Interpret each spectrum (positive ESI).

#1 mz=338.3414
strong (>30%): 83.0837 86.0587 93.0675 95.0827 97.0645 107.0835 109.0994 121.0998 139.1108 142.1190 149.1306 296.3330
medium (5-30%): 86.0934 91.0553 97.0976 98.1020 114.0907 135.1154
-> Composition C22H44NO+; not identified further. tR 9.9 min.

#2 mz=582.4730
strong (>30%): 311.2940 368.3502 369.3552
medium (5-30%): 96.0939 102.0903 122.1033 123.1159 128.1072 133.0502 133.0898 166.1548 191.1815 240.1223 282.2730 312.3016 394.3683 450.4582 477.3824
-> Best ion formula, uncertain: C34H64NO6+. A better scan would help confirm this. tR 9.9 min.

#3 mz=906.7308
strong (>30%): 184.0723
medium (5-30%): 185.0751 628.5376 [C37H75NO4P+] 904.7084 906.7253 [C54H101NO7P+ precursor]
weak (<5%): 93.0652 122.8843 162.1090 269.2401 303.9835 341.3920 419.2220 525.2774 606.5375 627.5734 786.6057 847.6287 903.7428
-> Likely formula C54H100NO7P ([M+H]+, ion C54H101NO7P+). Likely class: Glycerophospholipids. tR 9.9 min.

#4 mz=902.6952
strong (>30%): 184.0733
medium (5-30%): 185.0725 369.3454 571.4434 [C33H64O5P+] 627.5226 841.6120 900.6779 902.6890 [C54H97NO7P+ precursor]
weak (<5%): 260.2021 275.1852 341.3217 400.3849 734.5710 747.5211 756.5392 756.5762 829.5811 853.4854
-> Best ion formula, uncertain: C54H97NO7P+. tR 9.9 min.

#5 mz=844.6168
strong (>30%): 184.0717
medium (5-30%): 185.0760 656.5760 662.5584 785.5362 [C45H79NaO7P+ (C3H9N lost)] 787.5577 842.6025 844.6183 [C48H88NNaO7P+ precursor]
weak (<5%): 93.0710 146.9847 247.1663 353.3021 663.6149 781.5164 786.5518 789.5873 840.5842 841.5852
-> Best ion formula, uncertain: C48H88NNaO7P+. tR 10.0 min.

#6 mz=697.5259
strong (>30%): 337.2744 514.4520
medium (5-30%): 184.0691 191.0718 243.1711 263.2369 266.2827 [C18H36N+] 279.2679 311.2635 [C16H36N2NaO2+] 311.3003 338.2831 [C24H36N+] 339.2926 364.2561 515.4613 559.4965 638.4495 [C34H66NNaO6P+ (C3H9N lost)] 639.4524 697.5211 [C37H75N2NaO6P+ precursor]
-> Composition C37H75N2NaO6P+; not identified further. tR 10.0 min.

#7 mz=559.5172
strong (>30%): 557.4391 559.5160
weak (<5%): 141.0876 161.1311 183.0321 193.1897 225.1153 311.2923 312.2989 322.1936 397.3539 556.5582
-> Best ion formula, uncertain: C34H68N2NaO2+. Another ion of the same compound would help confirm this. tR 10.1 min.

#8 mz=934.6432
strong (>30%): 415.1756 [C26H25NO4+•] 471.2355 [C27H35O7+] 527.3008 [C34H41NO4+•] 581.2397 637.2986 [C36H45O10+] 638.3019 693.3752 749.4296
medium (5-30%): 416.1883 [C19H30NO9+] 563.2164 582.2360 583.3594 [C35H51O7+] 619.2885 675.3586 676.3488 694.3580 731.4212 750.4241 [C44H62O10+•]
-> Best ion formula, uncertain: C56H88NO10+. Another ion of the same compound would help confirm this. tR 10.1 min.

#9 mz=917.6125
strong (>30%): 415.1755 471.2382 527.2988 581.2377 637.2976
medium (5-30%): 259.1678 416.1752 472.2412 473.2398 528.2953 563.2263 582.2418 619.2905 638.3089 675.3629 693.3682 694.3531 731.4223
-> Best ion formula, uncertain: C56H85O10+. A better scan would help confirm this. tR 10.1 min.

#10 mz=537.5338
strong (>30%): 282.2783 [C18H36NO+]
medium (5-30%): 281.2954 283.2838 299.3040 [C18H39N2O+] 310.3130
weak (<5%): 109.1042 188.1076 274.2769 281.3271 284.2847 299.3412 300.3087 301.2818 537.5334 [C34H69N2O2+ precursor]
-> Tentatively N-[2-(hexadecanoylamino)ethyl]hexadecanamide, CCCCCCCCCCCCCCCC(=O)NCCNC(=O)CCCCCCCCCCCCCCC or a related isomer (C34H68N2O2, [M+H]+). Likely class: Fatty Acyls. tR 10.1 min.
Candidates for C34H68N2O2 [M+H]+, with the chance of each: N-[2-(hexadecanoylamino)ethyl]hexadecanamide, CCCCCCCCCCCCCCCC(=O)NCCNC(=O)CCCCCCCCCCCCCCC: 0.67 | something else: 0.33

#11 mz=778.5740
strong (>30%): 184.0724
medium (5-30%): 146.9807 185.0764 361.2749 387.2923 577.5139 [C37H69O4+] 599.5015 723.4897
weak (<5%): 186.0779 362.2748 385.2705 389.3027 [C25H41O3+] 418.3054 597.4826 637.5429 638.5513 721.4776 774.6169
-> Likely formula C45H80NO7P ([M+H]+, ion C45H81NO7P+). tR 10.3 min.

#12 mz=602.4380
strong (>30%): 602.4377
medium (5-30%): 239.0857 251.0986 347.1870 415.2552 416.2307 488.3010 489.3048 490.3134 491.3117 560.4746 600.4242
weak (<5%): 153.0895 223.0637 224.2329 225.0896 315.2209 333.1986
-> Best ion formula, uncertain: C34H61NNaO6+. A better scan would help confirm this. tR 10.3 min.

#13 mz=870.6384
strong (>30%): 184.0718
medium (5-30%): 81.0722 186.0710 293.1682 333.2090 532.5006 667.3858 668.5996 687.5599 689.4617 731.5634 791.5500 811.5520 812.5607 813.5747 [C49H82O7P+ (C3H7N lost)] 814.5546 870.6331 [C52H89NO7P+ precursor]
-> Likely the lipid PC 44:7 (C52H90NO8P, [M+H-H2O]+). A better scan would help confirm this. tR 10.4 min.

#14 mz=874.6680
strong (>30%): 184.0714
medium (5-30%): 87.1037 98.9844 [H4O4P+] 168.1496 806.5704 813.5712 814.5681 815.5835 817.5867
weak (<5%): 146.9802 262.2426 347.2166 537.5366 [C39H69+] 538.5063 714.5807 819.6160 [C49H88O7P+ (C3H5N lost)] 836.4574 870.7380
-> Likely formula C52H92NO7P ([M+H]+, ion C52H93NO7P+). Likely class: Glycerophospholipids. tR 10.6 min.

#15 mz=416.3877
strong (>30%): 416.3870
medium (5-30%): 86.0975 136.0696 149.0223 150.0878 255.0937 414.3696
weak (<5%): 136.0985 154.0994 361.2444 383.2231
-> Best ion formula, uncertain: C28H50NO+. A better scan would help confirm this. tR 10.7 min.

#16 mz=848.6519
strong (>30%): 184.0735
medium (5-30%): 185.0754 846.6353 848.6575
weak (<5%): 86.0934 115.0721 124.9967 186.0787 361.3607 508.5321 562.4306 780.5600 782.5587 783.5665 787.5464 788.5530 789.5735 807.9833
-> Likely formula C50H90NO7P ([M+H]+, ion C50H91NO7P+). A better scan would help confirm this. tR 10.8 min.

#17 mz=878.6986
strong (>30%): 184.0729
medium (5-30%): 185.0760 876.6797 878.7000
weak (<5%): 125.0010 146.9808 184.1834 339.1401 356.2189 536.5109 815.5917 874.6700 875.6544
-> Likely formula C52H96NO7P ([M+H]+, ion C52H97NO7P+). tR 11.0 min.

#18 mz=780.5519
strong (>30%): 184.0726
medium (5-30%): 146.9805 [C2H5NaO4P+] 597.4875 599.5048 721.4760 [C39H71NaO8P+ (C3H9N lost)] 722.4827 723.4930 780.5544 [C42H80NNaO8P+ precursor]
weak (<5%): 575.5023 577.5142 598.4887 600.5021 724.4963
-> Best ion formula, uncertain: C42H80NNaO8P+. Likely class: Glycerophospholipids. tR 11.0 min.

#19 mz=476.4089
strong (>30%): 167.0698 [C9H11O3+] 177.0896 [C11H13O2+] 431.3488 [C28H47O3+ (C2H7N lost)]
medium (5-30%): 137.0583 [C8H9O2+] 151.0747 [C9H11O2+] 151.1453 152.0786 165.0919 168.0728 181.0853 [C10H13O3+] 193.0860 203.1019 207.1065 221.1180 222.1219 235.1311 [C14H19O3+] 277.1741 432.3593
-> Best ion formula, uncertain: C30H54NO3+. tR 11.0 min.

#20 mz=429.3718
strong (>30%): 165.0895 [C10H13O2+] 177.0891 [C11H13O2+]
medium (5-30%): 107.0850 [C8H11+] 109.0999 [C8H13+] 135.0824 137.0942 [C9H13O+] 149.0958 [C10H13O+] 151.0740 [C9H11O2+] 163.1100 [C11H15O+] 165.0537 166.0940 167.0685 191.1046 [C12H15O2+] 203.1073 205.1202 [C13H17O2+] 207.0973 215.1405 [C15H19O+] 219.1381
-> Best ion formula, uncertain: C29H49O2+. tR 11.0 min.
Candidates, with the chance of each: Cc1c(C)c2c(c(C)c1O)C=CC(C)(CCCC(C)CCCC(C)CCCC(C)C)O2 as [M+H]+: 0.30 | Tocopherylquinone, CC1=C(C)C(=O)C(CCC(C)(O)CCCC(C)CCCC(C)CCCC(C)C)=C(C)C1=O as [M+H-H2O]+: 0.07 | something else: 0.63

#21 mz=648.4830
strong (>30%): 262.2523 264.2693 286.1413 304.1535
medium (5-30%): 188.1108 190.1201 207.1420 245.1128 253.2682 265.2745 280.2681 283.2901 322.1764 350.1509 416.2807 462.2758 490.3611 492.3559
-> Best ion formula, uncertain: C38H66NO7+. A better scan would help confirm this. tR 11.0 min.

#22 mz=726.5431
strong (>30%): 184.0740 294.1346 [C16H23O3P+•] 337.2745 [C24H35N+•] 338.2756 339.2859 [C21H39O3+] 361.2762 364.2641 585.5185 [C39H69O3+] 723.5508
medium (5-30%): 121.1003 [C9H13+] 135.1172 186.0757 [C8H12NO4+] 290.1346 [C9H25NO7P+] 362.2778 544.5074 [C36H66NO2+] 587.5398 722.5522 724.5551
-> Best ion formula, uncertain: C41H77NO7P+. tR 11.1 min.

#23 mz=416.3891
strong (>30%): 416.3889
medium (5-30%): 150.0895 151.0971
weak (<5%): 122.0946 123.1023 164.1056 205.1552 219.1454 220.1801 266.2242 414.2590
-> Formula candidates: C28H50NO+, score 0.68. The first would be C28H49NO as [M+H]+. If C28H50NO+: fragments: 164.1056 C10H14NO+, 150.0895 C9H12NO+, 122.0946 C8H12N+. tR 11.1 min.

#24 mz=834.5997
strong (>30%): 184.0725
medium (5-30%): 185.0782 361.2733 [C26H35N+•] 650.5810 651.5279 652.5472 775.5423 776.5815 830.5734 831.5780 832.5774 834.6049
weak (<5%): 86.0973 184.1275 239.0946 774.5649 776.5378 831.7161
-> Likely the lipid PC 40:6 (C48H84NO8P, [M+H]+). tR 11.1 min.

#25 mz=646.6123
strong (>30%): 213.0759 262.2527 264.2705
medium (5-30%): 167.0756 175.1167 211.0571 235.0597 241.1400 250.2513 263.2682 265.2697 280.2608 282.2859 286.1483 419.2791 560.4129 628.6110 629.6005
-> Likely formula C42H79NO3 ([M+H]+, ion C42H80NO3+). tR 11.1 min.

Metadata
Organism: Homo sapiens
MS platform: maXis
Sample: clinical group: cystic fibrosis; material: sputum; extract: ethyl acetate and methanol; method: Bruker maXis Impact II, C18 reversed-phase LC-MS/MS
Data set: Longitudinal CF Sputum Samples
